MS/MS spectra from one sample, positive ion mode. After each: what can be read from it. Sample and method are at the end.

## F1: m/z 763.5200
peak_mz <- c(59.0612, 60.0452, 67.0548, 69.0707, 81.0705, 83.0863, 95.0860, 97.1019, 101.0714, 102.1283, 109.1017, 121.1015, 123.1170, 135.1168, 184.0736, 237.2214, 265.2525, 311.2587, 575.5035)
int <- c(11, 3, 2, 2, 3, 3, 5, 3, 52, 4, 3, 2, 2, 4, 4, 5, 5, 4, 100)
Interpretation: Low-mass fragments fit 101.0714 C4H9N2O+, 59.0612 C2H7N2+. Observed at 1217 s.

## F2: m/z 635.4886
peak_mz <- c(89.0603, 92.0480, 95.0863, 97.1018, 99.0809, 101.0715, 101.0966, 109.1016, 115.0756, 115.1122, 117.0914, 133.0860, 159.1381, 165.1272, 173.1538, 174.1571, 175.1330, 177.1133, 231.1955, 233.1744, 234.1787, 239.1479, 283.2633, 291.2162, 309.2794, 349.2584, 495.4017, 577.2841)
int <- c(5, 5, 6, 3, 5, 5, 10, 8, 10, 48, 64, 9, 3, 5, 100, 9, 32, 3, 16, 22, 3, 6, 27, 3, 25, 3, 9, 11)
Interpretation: Low-mass fragments fit 109.1016 C8H13+, 101.0966 C6H13O+, 101.0715 C4H9N2O+, 95.0863 C7H11+. Observed at 1228 s.

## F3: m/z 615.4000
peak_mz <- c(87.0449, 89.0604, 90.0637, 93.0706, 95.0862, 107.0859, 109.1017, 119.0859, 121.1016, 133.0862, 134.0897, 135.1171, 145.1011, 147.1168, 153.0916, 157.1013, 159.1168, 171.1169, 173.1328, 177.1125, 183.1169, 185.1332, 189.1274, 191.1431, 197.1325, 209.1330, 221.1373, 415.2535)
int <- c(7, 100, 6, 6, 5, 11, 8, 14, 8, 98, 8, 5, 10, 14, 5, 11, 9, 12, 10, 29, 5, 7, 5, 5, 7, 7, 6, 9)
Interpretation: Candidate ion formulas, none certain: C35H55N2O7+, score 0.13. Low-mass fragments fit 173.1328 C13H17+, 171.1169 C13H15+, 159.1168 C12H15+, 157.1013 C12H13+, 147.1168 C11H15+, 145.1011 C11H13+, 135.1171 C10H15+, 121.1016 C9H13+, 119.0859 C9H11+, 109.1017 C8H13+, 107.0859 C8H11+, 93.0706 C7H9+, 89.0604 C4H9O2+, 87.0449 C4H7O2+. Often a marker: 89.0604 (polyethylene glycol unit); isomers are possible. Observed at 1225 s.

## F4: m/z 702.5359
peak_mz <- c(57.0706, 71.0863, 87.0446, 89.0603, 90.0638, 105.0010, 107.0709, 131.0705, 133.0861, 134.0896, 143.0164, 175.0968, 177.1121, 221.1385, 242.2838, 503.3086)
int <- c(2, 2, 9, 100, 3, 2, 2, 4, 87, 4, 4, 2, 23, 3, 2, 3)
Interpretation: Ion formula probably C35H76NO12+. Observed at 1216 s.
Candidates for C35H72O12 [M+NH4]+, with the chance of each: CCCCCCCCCCCCCOCCOCCOCCOCCOCCOCCOCCOCCOCCOCCOCCO 41%; not listed 59%
Peak assignments: 177.1121 = C8H17O4+; 133.0861 = C6H13O3+; 89.0603 = C4H9O2+; 87.0446 = C4H7O2+

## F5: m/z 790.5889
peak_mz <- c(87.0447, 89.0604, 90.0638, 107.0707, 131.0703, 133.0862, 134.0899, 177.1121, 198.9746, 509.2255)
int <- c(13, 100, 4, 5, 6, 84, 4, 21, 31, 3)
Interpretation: Ion formula probably C39H84NO14+. Observed at 1227 s.
Candidates for C39H80O14 [M+NH4]+, with the chance of each: CCCCCCCCCCCCCOCCOCCOCCOCCOCCOCCOCCOCCOCCOCCOCCOCCOCCO 47%; not listed 53%
Peak assignments: 177.1121 = C8H17O4+; 133.0862 = C6H13O3+; 131.0703 = C6H11O3+; 107.0707 = C4H11O3+; 89.0604 = C4H9O2+; 87.0447 = C4H7O2+

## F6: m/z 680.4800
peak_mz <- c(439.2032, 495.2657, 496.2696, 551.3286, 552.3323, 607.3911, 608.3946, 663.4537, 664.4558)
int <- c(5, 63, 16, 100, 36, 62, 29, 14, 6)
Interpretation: Likely Tris(2,4-di-tert-butylphenyl)phosphate, CC(C)(C)c1ccc(OP(=O)(Oc2ccc(C(C)(C)C)cc2C(C)(C)C)Oc2ccc(C(C)(C)C)cc2C(C)(C)C)c(C(C)(C)C)c1 (C42H63O4P, [M+NH4]+). Class: Organic phosphoric acids and derivatives. Observed at 1218 s.
Candidates for C42H63O4P [M+NH4]+, with the chance of each: Tris(2,4-di-tert-butylphenyl)phosphate, CC(C)(C)c1ccc(OP(=O)(Oc2ccc(C(C)(C)C)cc2C(C)(C)C)Oc2ccc(C(C)(C)C)cc2C(C)(C)C)c(C(C)(C)C)c1 80%; not listed 20%
Peak assignments: 663.4537 = C42H64O4P+ (loss of NH3); 607.3911 = C38H56O4P+ (loss of C4H11N); 551.3286 = C34H48O4P+; 495.2657 = C30H40O4P+; 439.2032 = C26H32O4P+

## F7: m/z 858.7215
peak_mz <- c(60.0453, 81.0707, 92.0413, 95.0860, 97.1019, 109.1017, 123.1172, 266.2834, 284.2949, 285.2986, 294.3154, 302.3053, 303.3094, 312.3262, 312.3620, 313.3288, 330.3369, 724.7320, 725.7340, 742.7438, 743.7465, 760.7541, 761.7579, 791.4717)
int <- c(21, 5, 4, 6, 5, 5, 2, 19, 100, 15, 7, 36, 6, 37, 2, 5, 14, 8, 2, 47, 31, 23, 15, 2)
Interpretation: Low-mass fragments fit 109.1017 C8H13+, 95.0860 C7H11+, 60.0453 C2H6NO+. Observed at 1226 s.

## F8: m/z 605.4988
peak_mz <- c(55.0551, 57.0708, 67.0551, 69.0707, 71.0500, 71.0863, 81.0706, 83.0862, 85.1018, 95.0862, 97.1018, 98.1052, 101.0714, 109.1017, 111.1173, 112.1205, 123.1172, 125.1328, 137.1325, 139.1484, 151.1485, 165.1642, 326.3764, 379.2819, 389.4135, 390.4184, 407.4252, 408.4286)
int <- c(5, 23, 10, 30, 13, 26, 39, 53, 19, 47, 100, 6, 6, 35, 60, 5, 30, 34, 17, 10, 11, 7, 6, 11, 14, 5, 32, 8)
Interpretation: [M+H]+ of C34H68O8; a weak lead is CC(O)CCCCCCCCCCCCCCCCCCCCCCCC(O)CCOC1OC(CO)C(O)C(O)C1O or something close to it. Class: Fatty Acyls. Observed at 1217 s.
Candidates for C34H68O8 [M+H]+, with the chance of each: CC(O)CCCCCCCCCCCCCCCCCCCCCCCC(O)CCOC1OC(CO)C(O)C(O)C1O 62%; CC(CCCCCCCCCCCCCCCCCCCCCCCC(O)CCO)OC1OC(CO)C(O)C(O)C1O (in silico) 3%; not listed 35%
Peak assignments: 407.4252 = C28H55O+; 165.1642 = C12H21+; 151.1485 = C11H19+; 139.1484 = C10H19+; 137.1325 = C10H17+; 125.1328 = C9H17+; 123.1172 = C9H15+; 111.1173 = C8H15+; 109.1017 = C8H13+; 97.1018 = C7H13+; 95.0862 = C7H11+; 85.1018 = C6H13+; 83.0862 = C6H11+; 81.0706 = C6H9+; 71.0863 = C5H11+; 71.0500 = C4H7O+; 69.0707 = C5H9+; 67.0551 = C5H7+; 57.0708 = C4H9+; 55.0551 = C4H7+

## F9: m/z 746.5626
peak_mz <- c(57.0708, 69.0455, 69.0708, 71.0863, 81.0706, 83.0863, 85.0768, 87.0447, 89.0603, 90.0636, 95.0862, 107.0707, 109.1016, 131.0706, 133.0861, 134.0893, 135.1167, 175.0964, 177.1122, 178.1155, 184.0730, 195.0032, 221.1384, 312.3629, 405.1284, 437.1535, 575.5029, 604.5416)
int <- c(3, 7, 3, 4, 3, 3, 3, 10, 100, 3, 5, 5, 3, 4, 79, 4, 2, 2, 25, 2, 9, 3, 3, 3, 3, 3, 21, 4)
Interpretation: Ion formula probably C37H80NO13+. Class: Organooxygen compounds. Observed at 1221 s.
Candidates for C37H76O13 [M+NH4]+, with the chance of each: CCCCCCCCCCCCCOCCOCCOCCOCCOCCOCCOCCOCCOCCOCCOCCOCCO 16%; CCCCCCCCCCCC(C)OCCOCCOCCOCCOCCOCCOCCOCCOCCOCCOCCOCCO (in silico) 6%; not listed 78%
Peak assignments: 177.1122 = C8H17O4+; 133.0861 = C6H13O3+; 131.0706 = C6H11O3+; 107.0707 = C4H11O3+; 95.0862 = C7H11+; 89.0603 = C4H9O2+; 87.0447 = C4H7O2+; 71.0863 = C5H11+

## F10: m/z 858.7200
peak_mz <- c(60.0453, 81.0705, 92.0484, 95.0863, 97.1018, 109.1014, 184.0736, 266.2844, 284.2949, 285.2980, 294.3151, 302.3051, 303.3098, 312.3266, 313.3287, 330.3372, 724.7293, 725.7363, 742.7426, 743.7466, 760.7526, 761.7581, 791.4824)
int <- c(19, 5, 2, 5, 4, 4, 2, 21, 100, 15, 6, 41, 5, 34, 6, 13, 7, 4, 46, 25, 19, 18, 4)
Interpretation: Low-mass fragments fit 95.0863 C7H11+, 60.0453 C2H6NO+. Observed at 1218 s.

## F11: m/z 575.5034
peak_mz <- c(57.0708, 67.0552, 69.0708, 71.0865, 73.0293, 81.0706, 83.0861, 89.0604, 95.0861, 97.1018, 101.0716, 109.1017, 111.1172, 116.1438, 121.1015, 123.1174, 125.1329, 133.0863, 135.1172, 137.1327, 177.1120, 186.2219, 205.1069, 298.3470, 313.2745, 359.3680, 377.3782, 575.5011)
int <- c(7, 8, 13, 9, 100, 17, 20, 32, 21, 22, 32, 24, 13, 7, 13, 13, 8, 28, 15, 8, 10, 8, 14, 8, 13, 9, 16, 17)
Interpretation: Ion formula probably C37H67O4+. Observed at 1223 s.
Peak assignments: 575.5011 = C37H67O4+ precursor; 377.3782 = C26H49O+; 359.3680 = C26H47+; 313.2745 = C19H37O3+; 137.1327 = C10H17+; 135.1172 = C10H15+; 125.1329 = C9H17+; 123.1174 = C9H15+; 121.1015 = C9H13+; 111.1172 = C8H15+; 109.1017 = C8H13+; 97.1018 = C7H13+; 95.0861 = C7H11+; 83.0861 = C6H11+; 81.0706 = C6H9+; 73.0293 = C3H5O2+; 71.0865 = C5H11+; 69.0708 = C5H9+; 67.0552 = C5H7+; 57.0708 = C4H9+

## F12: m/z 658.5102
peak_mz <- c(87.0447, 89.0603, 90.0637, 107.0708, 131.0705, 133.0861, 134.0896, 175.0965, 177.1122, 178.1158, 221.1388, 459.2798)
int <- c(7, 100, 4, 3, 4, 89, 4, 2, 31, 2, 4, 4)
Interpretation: Likely formula C33H68O11 ([M+NH4]+, ion C33H72NO11+). Class: Organooxygen compounds. Observed at 1220 s.
Candidates for C33H68O11 [M+NH4]+, with the chance of each: C13-Alcohol-10-ethoxylate, CCCCCCCCCCCCCOCCOCCOCCOCCOCCOCCOCCOCCOCCOCCO 23%; CCCCCCCCCCCC(C)OCCOCCOCCOCCOCCOCCOCCOCCOCCOCCO 20%; CC(C)CCCCCCCCCCOCCOCCOCCOCCOCCOCCOCCOCCOCCOCCO 5%; not listed 52%
Peak assignments: 221.1388 = C10H21O5+; 177.1122 = C8H17O4+; 133.0861 = C6H13O3+; 131.0705 = C6H11O3+; 89.0603 = C4H9O2+; 87.0447 = C4H7O2+

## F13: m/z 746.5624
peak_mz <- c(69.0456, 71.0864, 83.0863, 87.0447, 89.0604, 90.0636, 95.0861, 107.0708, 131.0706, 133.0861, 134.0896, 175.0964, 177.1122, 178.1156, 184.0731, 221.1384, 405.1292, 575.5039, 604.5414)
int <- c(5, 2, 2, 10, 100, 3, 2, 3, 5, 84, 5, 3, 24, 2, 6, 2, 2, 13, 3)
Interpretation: Ion formula probably C37H80NO13+. Class: Organooxygen compounds. Observed at 1227 s.
Candidates for C37H76O13 [M+NH4]+, with the chance of each: CCCCCCCCCCCCCOCCOCCOCCOCCOCCOCCOCCOCCOCCOCCOCCOCCO 16%; CCCCCCCCCCCC(C)OCCOCCOCCOCCOCCOCCOCCOCCOCCOCCOCCOCCO (in silico) 6%; not listed 78%
Peak assignments: 177.1122 = C8H17O4+; 133.0861 = C6H13O3+; 131.0706 = C6H11O3+; 89.0604 = C4H9O2+; 87.0447 = C4H7O2+

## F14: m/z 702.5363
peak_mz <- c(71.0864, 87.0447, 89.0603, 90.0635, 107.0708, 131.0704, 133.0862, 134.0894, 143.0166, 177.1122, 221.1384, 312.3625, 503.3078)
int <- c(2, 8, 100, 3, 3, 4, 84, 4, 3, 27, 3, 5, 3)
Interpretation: Ion formula probably C35H76NO12+. Observed at 1228 s.
Candidates for C35H72O12 [M+NH4]+, with the chance of each: CCCCCCCCCCCCCOCCOCCOCCOCCOCCOCCOCCOCCOCCOCCOCCO 41%; not listed 59%
Peak assignments: 312.3625 = C21H46N+; 177.1122 = C8H17O4+; 133.0862 = C6H13O3+; 89.0603 = C4H9O2+; 87.0447 = C4H7O2+

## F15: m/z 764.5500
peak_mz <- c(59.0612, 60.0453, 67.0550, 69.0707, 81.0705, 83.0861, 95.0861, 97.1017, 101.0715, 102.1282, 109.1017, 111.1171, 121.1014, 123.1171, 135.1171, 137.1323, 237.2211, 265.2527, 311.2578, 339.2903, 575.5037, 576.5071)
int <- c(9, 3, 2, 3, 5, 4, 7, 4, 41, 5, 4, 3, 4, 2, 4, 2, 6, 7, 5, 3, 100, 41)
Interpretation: Low-mass fragments fit 102.1282 C6H16N+, 101.0715 C4H9N2O+, 95.0861 C7H11+, 59.0612 C2H7N2+. Observed at 1216 s.

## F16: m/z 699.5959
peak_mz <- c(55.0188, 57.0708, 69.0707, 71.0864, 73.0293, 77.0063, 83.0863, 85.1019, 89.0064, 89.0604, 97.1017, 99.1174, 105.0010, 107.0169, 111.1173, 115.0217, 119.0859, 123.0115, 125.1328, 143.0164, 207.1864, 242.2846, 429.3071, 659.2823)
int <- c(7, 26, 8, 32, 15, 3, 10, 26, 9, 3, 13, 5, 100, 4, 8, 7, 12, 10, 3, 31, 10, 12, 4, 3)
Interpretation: Candidate ion formulas, none certain: C42H83O5S+, score 0.10. Low-mass fragments fit 119.0859 C9H11+, 111.1173 C8H15+, 97.1017 C7H13+, 85.1019 C6H13+, 83.0863 C6H11+, 73.0293 C3H5O2+, 71.0864 C5H11+, 69.0707 C5H9+, 57.0708 C4H9+, 55.0188 C3H3O+. Observed at 1225 s.

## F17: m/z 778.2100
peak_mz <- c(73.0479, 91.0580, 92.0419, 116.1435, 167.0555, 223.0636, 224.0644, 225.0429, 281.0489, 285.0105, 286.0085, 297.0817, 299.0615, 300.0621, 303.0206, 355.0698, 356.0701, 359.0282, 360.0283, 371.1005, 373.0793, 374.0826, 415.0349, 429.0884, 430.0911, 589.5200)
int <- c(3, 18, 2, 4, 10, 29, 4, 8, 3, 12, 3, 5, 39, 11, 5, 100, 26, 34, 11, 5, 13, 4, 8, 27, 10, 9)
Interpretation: Likely siloxane background ion. Observed at 1226 s.

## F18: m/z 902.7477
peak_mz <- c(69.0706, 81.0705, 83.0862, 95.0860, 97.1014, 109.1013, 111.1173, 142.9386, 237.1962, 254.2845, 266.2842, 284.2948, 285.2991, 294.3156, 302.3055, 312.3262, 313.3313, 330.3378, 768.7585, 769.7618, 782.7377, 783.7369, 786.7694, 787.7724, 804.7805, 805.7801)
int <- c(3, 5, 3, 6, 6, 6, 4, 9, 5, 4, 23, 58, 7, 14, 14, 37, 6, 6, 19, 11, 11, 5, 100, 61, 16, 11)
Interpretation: Low-mass fragments fit 109.1013 C8H13+, 97.1014 C7H13+, 95.0860 C7H11+. Observed at 1216 s.

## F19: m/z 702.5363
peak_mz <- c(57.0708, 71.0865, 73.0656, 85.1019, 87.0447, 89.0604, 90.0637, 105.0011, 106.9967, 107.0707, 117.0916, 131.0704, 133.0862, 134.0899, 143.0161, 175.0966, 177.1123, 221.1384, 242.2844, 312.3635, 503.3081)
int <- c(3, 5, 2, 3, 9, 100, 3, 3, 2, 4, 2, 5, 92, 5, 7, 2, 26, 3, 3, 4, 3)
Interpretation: Ion formula probably C35H76NO12+. Observed at 1222 s.
Candidates for C35H72O12 [M+NH4]+, with the chance of each: CCCCCCCCCCCCCOCCOCCOCCOCCOCCOCCOCCOCCOCCOCCOCCO 41%; not listed 59%
Peak assignments: 177.1123 = C8H17O4+; 133.0862 = C6H13O3+; 131.0704 = C6H11O3+; 107.0707 = C4H11O3+; 89.0604 = C4H9O2+; 87.0447 = C4H7O2+; 71.0865 = C5H11+

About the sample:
Species: Nostoc punctiforme
Mass spectrometer: Q Exactive
Preparation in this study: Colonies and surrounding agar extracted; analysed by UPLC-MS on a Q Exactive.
Genotype: wild type
Strain: ATCC 29133 (PCC 73102)
Extract: colony and surrounding agar
Project: Nostoc punctiforme ATCC 29133
Accession: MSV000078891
